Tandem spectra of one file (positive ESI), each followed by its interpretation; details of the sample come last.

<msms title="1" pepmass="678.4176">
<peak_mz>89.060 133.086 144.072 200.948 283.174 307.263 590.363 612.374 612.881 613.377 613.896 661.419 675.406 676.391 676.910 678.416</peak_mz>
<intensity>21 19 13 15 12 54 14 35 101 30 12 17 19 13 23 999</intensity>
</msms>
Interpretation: By mass alone: 133.086 C6H13O3+, 89.060 C4H9O2+. Commonly read as 133.086 (polyethylene glycol unit), 89.060 (polyethylene glycol unit), though other structures fit. Formula: undetermined. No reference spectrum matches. Retention 6.7 min.

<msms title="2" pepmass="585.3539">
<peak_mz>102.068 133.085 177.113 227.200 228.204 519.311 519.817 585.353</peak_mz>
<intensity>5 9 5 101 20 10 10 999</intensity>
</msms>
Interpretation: By mass alone: 133.085 C6H13O3+. Formula candidates: C33H49N2O7+ (65% of fragment height). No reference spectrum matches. Retention 6.9 min.

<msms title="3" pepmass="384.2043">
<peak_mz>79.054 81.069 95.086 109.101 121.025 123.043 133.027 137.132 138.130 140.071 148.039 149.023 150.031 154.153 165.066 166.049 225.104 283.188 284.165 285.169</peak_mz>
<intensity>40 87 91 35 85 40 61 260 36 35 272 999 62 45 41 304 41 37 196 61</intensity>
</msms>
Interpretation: By mass alone: 95.086 C7H11+, 81.069 C6H9+. Formula: undetermined. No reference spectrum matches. Retention 5.6 min.

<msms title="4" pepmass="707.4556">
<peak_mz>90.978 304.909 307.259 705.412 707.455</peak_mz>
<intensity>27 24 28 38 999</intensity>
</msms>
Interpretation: Best ion formula, uncertain: C34H68NaO13+. This scan alone may not settle the call. Retention 7.1 min.

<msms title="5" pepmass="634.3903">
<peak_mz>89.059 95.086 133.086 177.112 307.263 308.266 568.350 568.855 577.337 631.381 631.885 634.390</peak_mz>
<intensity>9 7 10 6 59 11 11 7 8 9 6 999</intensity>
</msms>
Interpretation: By mass alone: 133.086 C6H13O3+, 89.059 C4H9O2+. Commonly read as 133.086 (polyethylene glycol unit), though other structures fit. Formula: undetermined. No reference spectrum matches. Retention 6.7 min.

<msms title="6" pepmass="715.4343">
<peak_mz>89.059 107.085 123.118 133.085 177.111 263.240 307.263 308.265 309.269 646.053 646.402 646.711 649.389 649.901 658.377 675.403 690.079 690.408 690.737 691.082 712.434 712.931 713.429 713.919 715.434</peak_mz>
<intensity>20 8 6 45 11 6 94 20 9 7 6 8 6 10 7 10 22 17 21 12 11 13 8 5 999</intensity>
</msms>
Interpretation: By mass alone: 107.085 C8H11+, 89.059 C4H9O2+. Commonly read as 89.059 (polyethylene glycol unit), though other structures fit. Formula: undetermined. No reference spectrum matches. Retention 6.5 min.

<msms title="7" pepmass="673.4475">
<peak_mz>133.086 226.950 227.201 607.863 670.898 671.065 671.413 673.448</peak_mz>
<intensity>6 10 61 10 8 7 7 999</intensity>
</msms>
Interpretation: By mass alone: 133.086 C6H13O3+. Formula candidates: C43H61O6+ (42% of fragment height). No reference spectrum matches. Retention 6.8 min.

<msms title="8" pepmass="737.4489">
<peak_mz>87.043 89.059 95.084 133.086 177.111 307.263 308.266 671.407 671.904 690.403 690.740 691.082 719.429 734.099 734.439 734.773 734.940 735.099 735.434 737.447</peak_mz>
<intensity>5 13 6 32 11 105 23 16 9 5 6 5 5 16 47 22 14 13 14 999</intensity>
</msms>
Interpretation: By mass alone: 133.086 C6H13O3+, 89.059 C4H9O2+. Commonly read as 133.086 (polyethylene glycol unit), though other structures fit. Formula: undetermined. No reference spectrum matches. Retention 6.5 min.

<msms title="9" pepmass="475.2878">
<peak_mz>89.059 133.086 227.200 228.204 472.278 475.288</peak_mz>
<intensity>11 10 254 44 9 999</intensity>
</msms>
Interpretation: Formula candidates: C28H43O4S+ (70% of fragment height). If right, neutral C28H42O4S, [M+H]+. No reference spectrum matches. Retention 6.9 min.

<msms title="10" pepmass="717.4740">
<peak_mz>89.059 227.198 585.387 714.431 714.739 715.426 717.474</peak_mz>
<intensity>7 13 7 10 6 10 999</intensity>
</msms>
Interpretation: Best ion formula, uncertain: C44H66N2O4P+. This scan alone may not settle the call. Retention 6.8 min.

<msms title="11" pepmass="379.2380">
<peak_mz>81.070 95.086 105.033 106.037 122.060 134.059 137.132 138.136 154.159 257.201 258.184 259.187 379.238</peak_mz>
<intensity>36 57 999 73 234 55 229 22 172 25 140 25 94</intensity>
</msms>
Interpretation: [M+H]+ of C24H30N2O2; best candidate, uncertain: N-[(5-benzamido-1,3,3-trimethylcyclohexyl)methyl]benzamide, CC1(C)CC(NC(=O)c2ccccc2)CC(C)(CNC(=O)c2ccccc2)C1. Likely class: Benzene and substituted derivatives. Estimated probability 0.65. Retention 5.7 min.
Candidates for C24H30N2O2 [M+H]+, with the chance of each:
- N-[(5-benzamido-1,3,3-trimethylcyclohexyl)methyl]benzamide, CC1(C)CC(NC(=O)c2ccccc2)CC(C)(CNC(=O)c2ccccc2)C1 (65%)
- N-[4-(2-benzamidopropan-2-yl)-1-methylcyclohexyl]benzamide, CC1(NC(=O)c2ccccc2)CCC(C(C)(C)NC(=O)c2ccccc2)CC1 (4%)
- something else (31%)
Annotated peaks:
- 379.238 = precursor
- 258.184 = C17H24NO+ loss of C7H7NO
- 154.159 = C10H20N+
- 137.132 = C10H17+
- 134.059 = C8H8NO+
- 122.060 = C7H8NO+
- 105.033 = C7H5O+
- 95.086 = C7H11+

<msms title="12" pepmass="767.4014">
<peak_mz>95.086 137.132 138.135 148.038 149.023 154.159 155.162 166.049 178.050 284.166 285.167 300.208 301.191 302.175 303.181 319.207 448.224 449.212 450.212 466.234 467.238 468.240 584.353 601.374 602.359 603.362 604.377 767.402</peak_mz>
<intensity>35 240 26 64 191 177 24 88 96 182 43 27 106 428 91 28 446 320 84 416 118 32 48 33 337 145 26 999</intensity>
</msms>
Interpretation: Likely formula C44H54N4O8 ([M+H]+, ion C44H55N4O8+). Estimated probability 0.81. Retention 5.7 min.
Annotated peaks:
- 767.402 = precursor
- 604.377 = C41H50NO3+ loss of C3H5N3O5
- 584.353 = C41H46NO2+ loss of C3H9N3O6
- 466.234 = C26H32N3O5+
- 450.212 = C23H32NO8+
- 302.175 = C18H24NO3+
- 301.191 = C18H25N2O2+
- 178.050 = C9H8NO3+
- 154.159 = C10H20N+
- 149.023 = C8H5O3+
- 148.038 = C8H6NO2+
- 137.132 = C10H17+
- 95.086 = C7H11+

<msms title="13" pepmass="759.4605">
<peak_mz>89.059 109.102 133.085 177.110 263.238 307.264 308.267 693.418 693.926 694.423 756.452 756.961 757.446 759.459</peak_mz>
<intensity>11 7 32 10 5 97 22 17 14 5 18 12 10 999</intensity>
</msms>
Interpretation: By mass alone: 133.085 C6H13O3+, 89.059 C4H9O2+. Commonly read as 133.085 (polyethylene glycol unit), though other structures fit. Formula: undetermined. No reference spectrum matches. Retention 6.5 min.

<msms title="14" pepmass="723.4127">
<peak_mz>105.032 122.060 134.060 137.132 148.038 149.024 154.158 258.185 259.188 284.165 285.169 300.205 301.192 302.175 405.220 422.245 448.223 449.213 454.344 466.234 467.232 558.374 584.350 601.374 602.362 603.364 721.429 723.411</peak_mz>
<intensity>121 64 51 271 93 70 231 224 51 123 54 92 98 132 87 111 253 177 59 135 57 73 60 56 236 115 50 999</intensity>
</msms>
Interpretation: Likely formula C43H54N4O6 ([M+H]+, ion C43H55N4O6+). Estimated probability 0.80. Retention 6.0 min.
Annotated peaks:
- 723.411 = precursor
- 602.362 = C41H48NO3+ loss of C2H7N3O3
- 601.374 = C36H49N4O4+ loss of C7H6O2
- 558.374 = C40H48NO+ loss of C3H7N3O5
- 467.232 = C30H31N2O3+
- 466.234 = C26H32N3O5+
- 454.344 = C30H46O3+•
- 448.223 = C26H30N3O4+
- 302.175 = C18H24NO3+
- 301.192 = C18H25N2O2+
- 284.165 = C18H22NO2+
- 258.185 = C17H24NO+
- 154.158 = C10H20N+
- 149.024 = C8H5O3+
- 137.132 = C10H17+
- 134.060 = C8H8NO+
- 122.060 = C7H8NO+
- 105.032 = C5H3N3+•

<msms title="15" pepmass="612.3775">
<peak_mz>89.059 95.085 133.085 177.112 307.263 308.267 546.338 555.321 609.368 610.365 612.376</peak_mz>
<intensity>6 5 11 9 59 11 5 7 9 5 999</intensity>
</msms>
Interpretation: By mass alone: 95.085 C7H11+, 89.059 C4H9O2+. Formula: undetermined. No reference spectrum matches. Retention 6.7 min.

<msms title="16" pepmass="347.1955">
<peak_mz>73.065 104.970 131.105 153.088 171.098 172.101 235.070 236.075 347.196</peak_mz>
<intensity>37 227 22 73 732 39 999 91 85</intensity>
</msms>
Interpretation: Best ion formula, uncertain: C15H33NaO5P+. Estimated probability 0.82. Retention 6.4 min.
Annotated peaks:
- 347.196 = precursor
- 235.070 = C7H17NaO5P+ loss of C8H16
- 153.088 = C7H14NaO2+ loss of C8H19O3P
- 104.970 = H3NaO3P+

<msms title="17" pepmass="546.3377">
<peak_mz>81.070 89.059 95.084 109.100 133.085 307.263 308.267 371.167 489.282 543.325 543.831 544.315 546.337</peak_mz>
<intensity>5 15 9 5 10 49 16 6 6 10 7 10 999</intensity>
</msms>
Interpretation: By mass alone: 89.059 C4H9O2+, 81.070 C6H9+. Commonly read as 89.059 (polyethylene glycol unit), though other structures fit. Formula: undetermined. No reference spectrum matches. Retention 6.8 min.

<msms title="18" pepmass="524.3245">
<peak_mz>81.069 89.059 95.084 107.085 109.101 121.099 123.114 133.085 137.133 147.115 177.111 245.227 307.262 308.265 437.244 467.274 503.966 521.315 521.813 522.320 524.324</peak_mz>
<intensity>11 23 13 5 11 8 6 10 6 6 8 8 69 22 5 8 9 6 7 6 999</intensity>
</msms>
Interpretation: By mass alone: 137.133 C10H17+, 133.085 C6H13O3+, 109.101 C8H13+, 107.085 C8H11+, 81.069 C6H9+. Formula: undetermined. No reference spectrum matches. Retention 6.8 min.

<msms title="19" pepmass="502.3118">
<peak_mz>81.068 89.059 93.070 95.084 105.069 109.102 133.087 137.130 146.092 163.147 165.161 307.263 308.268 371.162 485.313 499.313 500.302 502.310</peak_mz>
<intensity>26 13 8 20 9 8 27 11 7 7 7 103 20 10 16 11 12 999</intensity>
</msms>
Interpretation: By mass alone: 146.092 C5H12N3O2+, 105.069 C8H9+, 93.070 C7H9+. Formula: undetermined. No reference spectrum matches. Retention 6.8 min.

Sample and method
Source given for the study: Marine Sediment
MS platform: impact
Extract: 50% methanol
Method: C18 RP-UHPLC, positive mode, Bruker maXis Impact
Material: marine reef sediment
Project: SEED Sediment Samples Dec 2018
Keywords: Marine Sediment, Reef, Soil
Repository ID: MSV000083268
